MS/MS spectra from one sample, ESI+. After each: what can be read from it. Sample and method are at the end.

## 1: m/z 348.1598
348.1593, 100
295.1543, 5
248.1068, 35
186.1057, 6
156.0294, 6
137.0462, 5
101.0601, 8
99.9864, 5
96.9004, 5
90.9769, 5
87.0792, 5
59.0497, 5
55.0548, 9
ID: Low-mass fragments fit 156.0294 C6H6NO4+, 137.0462 C5H5N4O+, 101.0601 C5H9O2+. RT 3.0 min.

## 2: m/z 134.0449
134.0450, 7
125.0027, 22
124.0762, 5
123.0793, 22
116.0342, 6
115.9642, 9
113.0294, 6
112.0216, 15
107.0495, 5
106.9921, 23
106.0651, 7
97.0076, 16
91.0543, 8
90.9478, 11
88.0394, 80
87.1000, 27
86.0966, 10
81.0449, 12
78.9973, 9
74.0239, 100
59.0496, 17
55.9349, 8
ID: Neutral losses: CH2O2 to 88.0394, C2H4O2 to 74.0239. Main product ions: 116.0342 C4H6NO3+, 88.0394 C3H6NO2+, 74.0239 C2H4NO2+, 59.0496 C3H7O+. Likely Aspartic acid, NC(CC(=O)O)C(=O)O or a close isomer (C4H7NO4, [M+H]+). Confidence 0.70. RT 0.5 min.
Structure candidates for C4H7NO4 [M+H]+, most likely first: Aspartic acid, NC(CC(=O)O)C(=O)O 0.46; something else 0.54

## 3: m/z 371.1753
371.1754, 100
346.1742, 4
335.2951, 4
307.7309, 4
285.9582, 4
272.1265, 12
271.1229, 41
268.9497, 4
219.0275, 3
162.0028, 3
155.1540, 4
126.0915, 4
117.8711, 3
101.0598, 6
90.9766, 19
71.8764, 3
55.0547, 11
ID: Low-mass fragments fit 126.0915 C7H12NO+, 101.0598 C5H9O2+, 55.0547 C4H7+. RT 3.5 min.

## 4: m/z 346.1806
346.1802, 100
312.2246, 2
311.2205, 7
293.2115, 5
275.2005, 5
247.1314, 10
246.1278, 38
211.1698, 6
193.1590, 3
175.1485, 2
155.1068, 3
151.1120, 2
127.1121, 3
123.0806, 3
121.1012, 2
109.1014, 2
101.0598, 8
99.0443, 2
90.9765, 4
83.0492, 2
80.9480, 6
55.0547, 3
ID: Low-mass fragments fit 155.1068 C9H15O2+, 127.1121 C8H15O+, 123.0806 C8H11O+, 101.0598 C5H9O2+, 55.0547 C4H7+. Candidate ion formulas, none certain: C23H24NO2+ 0.19. RT 3.5 min.

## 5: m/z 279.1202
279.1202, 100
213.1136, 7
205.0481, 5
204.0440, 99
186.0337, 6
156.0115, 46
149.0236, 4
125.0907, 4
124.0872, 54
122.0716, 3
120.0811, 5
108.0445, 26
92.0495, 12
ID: The ion is C13H20NaO5+. This ion alone may not settle the call. RT 2.4 min.

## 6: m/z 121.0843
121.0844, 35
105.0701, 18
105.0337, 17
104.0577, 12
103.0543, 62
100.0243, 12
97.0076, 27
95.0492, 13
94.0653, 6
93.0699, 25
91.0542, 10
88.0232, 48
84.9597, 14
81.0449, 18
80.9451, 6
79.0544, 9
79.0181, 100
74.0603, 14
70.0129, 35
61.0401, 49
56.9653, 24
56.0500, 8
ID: Best ion formula, uncertain: C8H10N+. What was isolated is the M+1 isotope of that ion. RT 0.6 min.

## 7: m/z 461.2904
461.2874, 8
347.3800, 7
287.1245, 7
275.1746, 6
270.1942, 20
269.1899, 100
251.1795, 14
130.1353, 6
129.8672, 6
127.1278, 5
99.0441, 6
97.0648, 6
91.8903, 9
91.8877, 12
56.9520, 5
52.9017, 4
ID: Best ion formula, uncertain: C27H41O6+. Class: Steroids and steroid derivatives. A better scan would help confirm this. Confidence 0.74. RT 4.5 min.

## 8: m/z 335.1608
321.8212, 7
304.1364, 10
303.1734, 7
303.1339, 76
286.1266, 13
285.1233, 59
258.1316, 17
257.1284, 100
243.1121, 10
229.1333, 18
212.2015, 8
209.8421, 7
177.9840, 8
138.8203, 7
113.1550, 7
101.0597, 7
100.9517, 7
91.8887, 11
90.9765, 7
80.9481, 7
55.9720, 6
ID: Neutral losses: CH4O to 303.1339. Likely formula C17H22N2O5 ([M+H]+, ion C17H23N2O5+). A better scan would help confirm this. Confidence 0.80. RT 3.3 min.
